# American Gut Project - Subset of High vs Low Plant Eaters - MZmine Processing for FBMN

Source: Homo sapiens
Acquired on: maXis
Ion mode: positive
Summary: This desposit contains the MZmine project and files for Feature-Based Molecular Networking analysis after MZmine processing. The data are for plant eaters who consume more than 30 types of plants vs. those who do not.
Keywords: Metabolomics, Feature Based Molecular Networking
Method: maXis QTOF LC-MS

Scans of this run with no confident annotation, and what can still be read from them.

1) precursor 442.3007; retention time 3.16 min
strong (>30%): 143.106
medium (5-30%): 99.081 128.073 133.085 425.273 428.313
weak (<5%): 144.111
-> Tentative composition C20H44NO9+.
Assigned peaks: 425.273 C20H41O9+ (NH3 lost) | 143.106 C8H15O2+ | 133.085 C6H13O3+

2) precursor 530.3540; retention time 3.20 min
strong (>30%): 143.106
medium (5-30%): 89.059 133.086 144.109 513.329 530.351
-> [M+NH4]+ of C24H48O11, probably CCCCCC(=O)OCCOCCOCCOCCOCCOCCOCCOCCOCCO. Likely class: Fatty Acyls.
Assigned peaks: 530.351 C24H52NO11+ precursor | 143.106 C8H15O2+ (piece *CCOC(=O)CCCCC) | 133.086 C6H13O3+ (piece *CCOCCOCCO) | 89.059 C4H9O2+ (piece *CCOCCO)
Chance of each structure for C24H48O11 [M+NH4]+: CCCCCC(=O)OCCOCCOCCOCCOCCOCCOCCOCCOCCO 0.72 | not listed 0.28

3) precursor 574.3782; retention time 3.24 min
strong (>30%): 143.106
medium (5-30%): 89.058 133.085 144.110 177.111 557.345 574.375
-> Tentatively CCCCCC(=O)OCCOCCOCCOCCOCCOCCOCCOCCOCCOCCO (C26H52O12, [M+NH4]+). This scan alone may not settle the call.
Assigned peaks: 574.375 C26H56NO12+ precursor | 177.111 C8H17O4+ | 143.106 C8H15O2+ | 133.085 C6H13O3+
Chance of each structure for C26H52O12 [M+NH4]+: CCCCCC(=O)OCCOCCOCCOCCOCCOCCOCCOCCOCCOCCO 0.65 | not listed 0.35

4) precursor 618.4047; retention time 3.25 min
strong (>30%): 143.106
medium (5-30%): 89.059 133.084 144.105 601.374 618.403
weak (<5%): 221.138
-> Tentative composition C28H60NO13+. The call may need more than this one scan.
Assigned peaks: 618.403 C28H60NO13+ precursor | 143.106 C8H15O2+ | 133.084 C6H13O3+ | 89.059 C4H9O2+
Chance of each structure for C28H56O13 [M+NH4]+: C=CCOCCOCCOCCOCCOCCOCCOCCOCCOCCOCCOCCOCCOC 0.31 | COCCOCCOCCOCCOCCOCCOCCOCCOCCOCCOCCOC1CCCCO1 0.03 | not listed 0.66

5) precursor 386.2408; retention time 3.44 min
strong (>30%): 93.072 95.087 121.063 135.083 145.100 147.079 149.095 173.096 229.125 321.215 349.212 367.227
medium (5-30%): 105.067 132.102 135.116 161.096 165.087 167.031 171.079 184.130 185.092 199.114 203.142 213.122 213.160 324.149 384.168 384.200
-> By mass alone: 149.095 C10H13O+, 145.100 C11H13+, 135.116 C10H15+.

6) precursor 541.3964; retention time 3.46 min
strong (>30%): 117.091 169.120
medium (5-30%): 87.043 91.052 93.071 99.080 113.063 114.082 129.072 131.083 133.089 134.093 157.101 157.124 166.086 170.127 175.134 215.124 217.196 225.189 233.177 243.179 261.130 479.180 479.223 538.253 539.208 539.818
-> By mass alone: 170.127 C8H16N3O+, 166.086 C9H12NO2+, 99.080 C6H11O+, 87.043 C4H7O2+.

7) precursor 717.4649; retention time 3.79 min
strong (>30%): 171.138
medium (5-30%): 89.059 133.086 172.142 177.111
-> [M+H]+ of C34H68O15, probably CCCCCCCC(=O)OCCOCCOCCOCCOCCOCCOCCOCCOCCOCCOCCOCCOCCO. Likely class: Fatty Acyls.
Assigned peaks: 177.111 C8H17O4+ (piece *CCOCCOCCOCCO) | 171.138 C10H19O2+ (piece *CCOC(=O)CCCCCCC) | 133.086 C6H13O3+ (piece *CCOCCOCCO) | 89.059 C4H9O2+ (piece *CCOCCO)
Chance of each structure for C34H68O15 [M+H]+: CCCCCCCC(=O)OCCOCCOCCOCCOCCOCCOCCOCCOCCOCCOCCOCCOCCO 0.75 | not listed 0.25

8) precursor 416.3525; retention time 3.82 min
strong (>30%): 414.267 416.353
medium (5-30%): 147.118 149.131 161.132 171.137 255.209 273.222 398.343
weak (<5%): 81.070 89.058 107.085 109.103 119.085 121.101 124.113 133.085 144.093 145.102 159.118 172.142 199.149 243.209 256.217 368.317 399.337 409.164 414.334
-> By mass alone: 161.132 C12H17+, 149.131 C11H17+, 121.101 C9H13+, 119.085 C9H11+, 107.085 C8H11+, 81.070 C6H9+.

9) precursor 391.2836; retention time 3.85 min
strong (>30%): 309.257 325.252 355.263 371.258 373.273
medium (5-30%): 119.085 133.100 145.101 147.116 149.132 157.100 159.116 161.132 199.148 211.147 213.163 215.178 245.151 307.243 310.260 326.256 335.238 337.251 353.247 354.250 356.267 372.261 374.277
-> The ion is C24H39O4+. May be an in-source fragment.

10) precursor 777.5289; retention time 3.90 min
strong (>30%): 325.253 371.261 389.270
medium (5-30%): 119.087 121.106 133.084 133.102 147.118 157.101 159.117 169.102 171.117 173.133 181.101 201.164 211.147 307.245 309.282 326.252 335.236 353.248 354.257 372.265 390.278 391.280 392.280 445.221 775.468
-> Tentative composition C48H73O8+. This ion alone may not settle the call.

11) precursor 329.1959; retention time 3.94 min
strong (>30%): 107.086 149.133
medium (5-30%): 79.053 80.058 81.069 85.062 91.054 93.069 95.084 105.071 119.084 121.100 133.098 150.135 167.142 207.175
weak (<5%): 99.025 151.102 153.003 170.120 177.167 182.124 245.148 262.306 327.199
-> C17H29O6+; most likely C17H28O6 as [M+H]+. No structure assigned. This scan alone may not settle the call.
Assigned peaks: 167.142 C11H19O+ (C6H10O5 lost) | 149.133 C11H17+ (C6H12O6 lost) | 121.100 C9H13+ | 107.086 C8H11+ | 95.084 C7H11+ | 93.069 C7H9+ | 91.054 C7H7+ | 81.069 C6H9+ | 79.053 C6H7+

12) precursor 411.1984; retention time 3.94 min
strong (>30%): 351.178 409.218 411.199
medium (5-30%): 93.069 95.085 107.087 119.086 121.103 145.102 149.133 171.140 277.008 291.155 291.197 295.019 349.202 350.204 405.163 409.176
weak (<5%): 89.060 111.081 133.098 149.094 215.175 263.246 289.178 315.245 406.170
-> Tentative composition C19H32NaO8+.

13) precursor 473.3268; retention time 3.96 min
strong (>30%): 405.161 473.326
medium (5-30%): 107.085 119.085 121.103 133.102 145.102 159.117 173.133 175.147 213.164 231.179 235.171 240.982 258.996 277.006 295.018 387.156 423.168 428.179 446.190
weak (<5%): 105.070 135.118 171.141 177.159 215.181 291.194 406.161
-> By mass alone: 119.085 C9H11+, 107.085 C8H11+, 105.070 C8H9+.

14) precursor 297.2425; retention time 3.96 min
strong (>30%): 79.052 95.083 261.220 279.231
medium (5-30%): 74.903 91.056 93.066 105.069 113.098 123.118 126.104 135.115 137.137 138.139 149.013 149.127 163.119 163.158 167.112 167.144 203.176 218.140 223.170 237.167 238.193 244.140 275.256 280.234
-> The ion is C18H33O3+. Much of the strong signal is not assigned to this ion.

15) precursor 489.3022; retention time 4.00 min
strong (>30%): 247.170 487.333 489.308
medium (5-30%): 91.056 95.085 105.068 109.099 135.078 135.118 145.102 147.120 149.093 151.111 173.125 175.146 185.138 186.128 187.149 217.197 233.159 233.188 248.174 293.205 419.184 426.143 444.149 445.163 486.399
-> By mass alone: 151.111 C10H15O+, 95.085 C7H11+.

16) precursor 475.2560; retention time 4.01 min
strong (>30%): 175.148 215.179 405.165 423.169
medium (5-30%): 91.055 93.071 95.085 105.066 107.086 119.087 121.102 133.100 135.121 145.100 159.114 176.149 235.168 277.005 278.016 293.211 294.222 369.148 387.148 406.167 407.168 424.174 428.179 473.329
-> By mass alone: 145.100 C11H13+, 95.085 C7H11+.

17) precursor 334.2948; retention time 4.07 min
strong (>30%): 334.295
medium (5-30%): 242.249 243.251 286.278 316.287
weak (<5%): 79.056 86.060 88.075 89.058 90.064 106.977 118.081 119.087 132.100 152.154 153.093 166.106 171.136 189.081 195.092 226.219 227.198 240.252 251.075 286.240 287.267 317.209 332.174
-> Tentative composition C18H40NO4+.

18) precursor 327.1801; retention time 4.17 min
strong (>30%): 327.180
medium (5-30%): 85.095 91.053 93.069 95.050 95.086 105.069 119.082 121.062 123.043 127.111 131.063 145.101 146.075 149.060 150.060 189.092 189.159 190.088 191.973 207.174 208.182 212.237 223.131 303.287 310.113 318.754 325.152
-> Tentative composition C17H27O6+. This scan alone may not settle the call.

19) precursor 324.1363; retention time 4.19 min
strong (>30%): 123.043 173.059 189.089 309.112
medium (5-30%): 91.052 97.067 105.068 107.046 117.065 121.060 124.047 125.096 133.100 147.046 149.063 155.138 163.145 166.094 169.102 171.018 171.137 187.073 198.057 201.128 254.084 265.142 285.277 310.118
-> By mass alone: 171.137 C10H19O2+, 125.096 C8H13O+, 123.043 C7H7O2+, 117.065 C4H9N2O2+.
